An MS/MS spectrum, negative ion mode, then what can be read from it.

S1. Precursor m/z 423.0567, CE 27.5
215.034 | 10000 <C12H7O4->
103.002 | 9639
423.055 | 7422 <precursor>
275.056 | 7300 <C14H11O6- (C4H4O6 lost)>
214.027 | 1610
59.012 | 1541
333.062 | 1470 <C16H13O8- (C2H2O4 lost)>
315.050 | 1440 <C16H11O7- (C2H4O5 lost)>
72.992 | 1340
211.040 | 1100 <C13H7O3->
197.024 | 970
299.019 | 920
227.034 | 890 <C13H7O4- (C5H8O8 lost)>
233.045 | 750 <C12H9O5- (C6H6O7 lost)>
216.038 | 740
243.029 | 710 <C13H7O5- (C5H8O7 lost)>
183.045 | 680 <C12H7O2->
245.045 | 660 <C13H9O5- (C5H6O7 lost)>
-> Ion formula probably C18H15O12-.

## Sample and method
Study organism: Cheniella glauca
Instrument: Q Exactive
Dataset: Reference metabolome of Cheniella glauca, several tissues, redundant spectra removed
